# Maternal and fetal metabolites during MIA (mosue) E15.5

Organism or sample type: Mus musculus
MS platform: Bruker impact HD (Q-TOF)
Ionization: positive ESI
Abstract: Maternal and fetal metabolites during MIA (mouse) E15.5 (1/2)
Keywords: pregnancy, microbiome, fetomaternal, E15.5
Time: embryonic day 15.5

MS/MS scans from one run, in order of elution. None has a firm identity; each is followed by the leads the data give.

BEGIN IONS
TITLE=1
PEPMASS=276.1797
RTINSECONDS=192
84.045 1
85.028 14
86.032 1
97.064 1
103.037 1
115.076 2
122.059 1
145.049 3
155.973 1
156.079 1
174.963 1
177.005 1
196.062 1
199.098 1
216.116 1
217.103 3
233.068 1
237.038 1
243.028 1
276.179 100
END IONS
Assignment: Composition C13H26NO5+; not identified further. This scan alone may not settle the call. Confidence 0.98.
Fragment ions: m/z 276.179 precursor; m/z 145.049 C6H9O4+; m/z 122.059 C7H8NO+; m/z 115.076 C6H11O2+; m/z 103.037 C4H7O3+; m/z 97.064 C6H9O+; m/z 85.028 C4H5O2+; m/z 84.045 C4H6NO+

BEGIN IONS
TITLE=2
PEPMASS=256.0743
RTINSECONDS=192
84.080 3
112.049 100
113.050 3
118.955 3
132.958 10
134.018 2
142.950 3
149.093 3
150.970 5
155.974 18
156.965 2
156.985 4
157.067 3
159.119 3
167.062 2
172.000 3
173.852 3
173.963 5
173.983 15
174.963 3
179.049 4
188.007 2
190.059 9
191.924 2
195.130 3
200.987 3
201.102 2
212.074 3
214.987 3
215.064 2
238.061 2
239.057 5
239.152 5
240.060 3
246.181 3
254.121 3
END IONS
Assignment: Candidate ion formulas, none certain: C10H14N3O3S+, score 0.78. If right, neutral C10H13N3O3S, [M+H]+. Assuming C10H14N3O3S+: fragment formulas: 190.059 C9H8N3O2+, 112.049 C4H6N3O+. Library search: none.

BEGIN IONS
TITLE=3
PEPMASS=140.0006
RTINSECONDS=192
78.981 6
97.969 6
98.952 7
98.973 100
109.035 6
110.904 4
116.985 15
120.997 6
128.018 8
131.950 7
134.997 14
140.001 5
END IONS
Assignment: Reads as inorganic or metal-containing ion. Confidence 0.80.

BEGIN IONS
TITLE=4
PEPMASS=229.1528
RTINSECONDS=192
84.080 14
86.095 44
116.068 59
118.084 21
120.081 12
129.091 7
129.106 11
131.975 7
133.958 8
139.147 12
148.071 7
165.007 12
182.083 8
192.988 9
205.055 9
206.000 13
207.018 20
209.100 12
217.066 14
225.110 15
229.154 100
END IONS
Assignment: Ion formula probably C11H21N2O3+. This scan alone may not settle the call.

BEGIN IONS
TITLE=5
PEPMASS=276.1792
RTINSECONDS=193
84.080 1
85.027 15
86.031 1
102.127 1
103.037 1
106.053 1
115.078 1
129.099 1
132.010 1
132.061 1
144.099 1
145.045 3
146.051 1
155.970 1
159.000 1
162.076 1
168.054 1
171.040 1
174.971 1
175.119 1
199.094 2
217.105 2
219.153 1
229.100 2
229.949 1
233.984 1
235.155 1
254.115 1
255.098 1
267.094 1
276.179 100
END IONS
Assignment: Ion formula probably C13H26NO5+. Confidence 0.59.
Fragment ions: m/z 276.179 precursor; m/z 217.105 C10H17O5+ loss of C3H9N; m/z 199.094 C10H15O4+ loss of C3H11NO; m/z 162.076 C6H12NO4+; m/z 102.127 C6H16N+; m/z 85.027 C4H5O2+; m/z 84.080 C5H10N+

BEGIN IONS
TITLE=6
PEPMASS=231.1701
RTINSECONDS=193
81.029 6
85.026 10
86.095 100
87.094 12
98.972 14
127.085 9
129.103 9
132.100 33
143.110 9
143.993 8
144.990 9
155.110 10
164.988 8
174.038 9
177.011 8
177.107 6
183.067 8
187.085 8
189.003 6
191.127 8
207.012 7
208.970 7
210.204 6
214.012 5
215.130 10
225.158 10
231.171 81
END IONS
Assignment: Likely formula C11H22N2O3 ([M+H]+, ion C11H23N2O3+). Likely class: Carboxylic acids and derivatives. Confidence 0.86.
Fragment ions: m/z 231.171 precursor; m/z 132.100 C6H14NO2+ loss of C5H9NO; m/z 127.085 C6H11N2O+; m/z 86.095 C5H12N+

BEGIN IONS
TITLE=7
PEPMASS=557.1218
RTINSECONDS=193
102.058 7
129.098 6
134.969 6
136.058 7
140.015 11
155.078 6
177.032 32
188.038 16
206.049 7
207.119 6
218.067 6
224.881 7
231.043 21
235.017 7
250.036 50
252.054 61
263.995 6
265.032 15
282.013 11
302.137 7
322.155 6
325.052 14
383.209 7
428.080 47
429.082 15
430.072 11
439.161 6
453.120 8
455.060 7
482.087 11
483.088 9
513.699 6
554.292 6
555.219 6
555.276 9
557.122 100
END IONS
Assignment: Neutral losses: C2H5NO2 to 482.087, C5H7NO3 to 428.080. No formula scored well. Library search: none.

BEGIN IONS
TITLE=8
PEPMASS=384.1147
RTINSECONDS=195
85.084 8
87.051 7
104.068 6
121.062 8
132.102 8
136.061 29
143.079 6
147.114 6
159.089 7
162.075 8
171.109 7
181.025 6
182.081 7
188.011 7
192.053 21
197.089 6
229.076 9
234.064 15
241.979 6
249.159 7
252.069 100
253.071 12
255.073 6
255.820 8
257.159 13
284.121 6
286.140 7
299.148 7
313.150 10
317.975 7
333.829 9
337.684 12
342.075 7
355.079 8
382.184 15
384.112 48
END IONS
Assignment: Tentatively S-N6-succinyladenosine, O=C(O)CC(Nc1ncnc2c1ncn2C1OC(CO)C(O)C1O)C(=O)O (C14H17N5O8, [M+H]+). Likely class: Purine nucleosides. Confidence 0.56.
Fragment ions: m/z 384.112 precursor; m/z 284.121 C12H18N3O5+ loss of C2N2O3; m/z 229.076 C4H13N4O7+; m/z 182.081 C9H12NO3+; m/z 147.114 C11H15+; m/z 136.061 C5H6N5+; m/z 132.102 C6H14NO2+
Chance of each structure for C14H17N5O8 [M+H]+: S-N6-succinyladenosine, O=C(O)CC(Nc1ncnc2c1ncn2C1OC(CO)C(O)C1O)C(=O)O, p=56%; none of these, p=44%

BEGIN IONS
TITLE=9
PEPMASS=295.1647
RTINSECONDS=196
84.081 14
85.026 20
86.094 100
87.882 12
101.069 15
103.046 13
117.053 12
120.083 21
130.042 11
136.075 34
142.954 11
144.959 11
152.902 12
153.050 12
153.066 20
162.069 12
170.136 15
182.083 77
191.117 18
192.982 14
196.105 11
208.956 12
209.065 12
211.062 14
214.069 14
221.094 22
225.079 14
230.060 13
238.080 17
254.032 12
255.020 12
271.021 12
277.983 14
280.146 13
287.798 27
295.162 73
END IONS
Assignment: Ion formula probably C15H23N2O4+. Much of the strong signal is not assigned to this ion.

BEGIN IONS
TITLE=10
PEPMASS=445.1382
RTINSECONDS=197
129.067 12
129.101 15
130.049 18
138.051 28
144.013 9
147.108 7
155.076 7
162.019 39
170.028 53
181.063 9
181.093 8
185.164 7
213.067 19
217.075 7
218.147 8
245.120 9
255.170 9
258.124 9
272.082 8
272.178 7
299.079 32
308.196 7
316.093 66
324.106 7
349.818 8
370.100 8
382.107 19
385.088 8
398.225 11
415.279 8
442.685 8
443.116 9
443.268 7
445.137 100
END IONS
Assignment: Neutral losses: C5H7NO3 to 316.093, C6H10O4 to 299.079. Small ions: 130.049 C5H8NO3+. No formula scored well. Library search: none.

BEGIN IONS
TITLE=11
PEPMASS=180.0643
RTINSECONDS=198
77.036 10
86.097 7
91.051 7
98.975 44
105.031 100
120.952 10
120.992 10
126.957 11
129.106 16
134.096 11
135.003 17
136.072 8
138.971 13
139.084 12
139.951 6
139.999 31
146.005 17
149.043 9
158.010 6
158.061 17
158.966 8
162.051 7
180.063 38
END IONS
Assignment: Ion formula probably C9H10NO3+. Much of the strong signal is not assigned to this ion.

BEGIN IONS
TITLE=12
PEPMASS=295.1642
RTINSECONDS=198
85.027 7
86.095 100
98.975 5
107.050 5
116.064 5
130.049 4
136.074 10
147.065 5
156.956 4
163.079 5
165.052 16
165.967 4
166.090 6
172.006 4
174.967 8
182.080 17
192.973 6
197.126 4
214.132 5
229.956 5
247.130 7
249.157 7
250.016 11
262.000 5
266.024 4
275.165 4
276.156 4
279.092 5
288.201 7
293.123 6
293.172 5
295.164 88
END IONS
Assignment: [M+H]+ of C15H22N2O4; a weak lead is Ile-Tyr, CCC(C)C(N)C(=O)NC(Cc1ccc(O)cc1)C(=O)O or something close to it. Likely class: Carboxylic acids and derivatives. Confidence 0.58.
Fragment ions: m/z 295.164 precursor; m/z 249.157 C14H21N2O2+ loss of CH2O2; m/z 197.126 C10H17N2O2+ loss of C5H6O2; m/z 182.080 C9H12NO3+; m/z 165.052 C9H9O3+; m/z 147.065 C6H11O4+; m/z 136.074 C8H10NO+; m/z 130.049 C5H8NO3+; m/z 86.095 C5H12N+; m/z 85.027 C4H5O2+
Chance of each structure for C15H22N2O4 [M+H]+: H-Leu-Tyr-OH, CC(C)CC(N)C(=O)NC(Cc1ccc(O)cc1)C(=O)O, p=30%; Ile-Tyr, CCC(C)C(N)C(=O)NC(Cc1ccc(O)cc1)C(=O)O, p=19%; none of these, p=51%

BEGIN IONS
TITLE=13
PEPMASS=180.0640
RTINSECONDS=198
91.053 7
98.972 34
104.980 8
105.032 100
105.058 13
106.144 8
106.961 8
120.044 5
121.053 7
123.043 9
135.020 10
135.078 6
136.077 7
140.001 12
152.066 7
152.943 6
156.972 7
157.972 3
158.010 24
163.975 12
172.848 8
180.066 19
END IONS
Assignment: Ion formula probably C9H10NO3+. This scan alone may not settle the call. Confidence 0.72.
Fragment ions: m/z 123.043 C7H7O2+ loss of C2H3NO; m/z 120.044 C7H6NO+ loss of C2H4O2; m/z 105.032 C7H5O+ loss of C2H5NO2; m/z 91.053 C7H7+ loss of C2H3NO3
Chance of each structure for C9H9NO3 [M+H]+: Hippuric acid, O=C(O)CNC(=O)c1ccccc1, p=22%; none of these, p=78%

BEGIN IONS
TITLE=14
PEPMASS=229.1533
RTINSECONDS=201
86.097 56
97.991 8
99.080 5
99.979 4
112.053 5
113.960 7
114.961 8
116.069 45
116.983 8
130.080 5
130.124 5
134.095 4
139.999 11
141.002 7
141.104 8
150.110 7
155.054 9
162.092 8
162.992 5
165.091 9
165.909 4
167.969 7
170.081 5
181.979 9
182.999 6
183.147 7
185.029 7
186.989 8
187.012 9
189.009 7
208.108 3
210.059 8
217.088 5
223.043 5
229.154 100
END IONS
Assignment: Ion formula probably C11H21N2O3+.

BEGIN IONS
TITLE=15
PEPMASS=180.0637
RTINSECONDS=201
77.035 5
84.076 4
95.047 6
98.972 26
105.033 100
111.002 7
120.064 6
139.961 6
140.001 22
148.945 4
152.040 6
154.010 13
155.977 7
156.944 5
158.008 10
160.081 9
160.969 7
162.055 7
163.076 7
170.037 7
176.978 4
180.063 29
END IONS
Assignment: Ion formula probably C9H10NO3+. This scan alone may not settle the call. Confidence 0.70.
Fragment ions: m/z 180.063 precursor; m/z 162.055 C9H8NO2+ loss of H2O; m/z 105.033 C7H5O+ loss of C2H5NO2

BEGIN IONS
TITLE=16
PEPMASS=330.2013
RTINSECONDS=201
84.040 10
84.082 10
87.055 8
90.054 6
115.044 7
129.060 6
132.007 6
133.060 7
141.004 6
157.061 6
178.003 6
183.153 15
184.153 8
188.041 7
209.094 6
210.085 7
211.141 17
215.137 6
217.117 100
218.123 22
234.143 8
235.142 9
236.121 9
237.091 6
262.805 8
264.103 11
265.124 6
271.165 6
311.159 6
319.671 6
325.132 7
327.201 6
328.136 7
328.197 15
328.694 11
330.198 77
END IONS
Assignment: Small ions: 90.054 C3H8NO2+, 87.055 C3H7N2O+. No formula scored well. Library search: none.
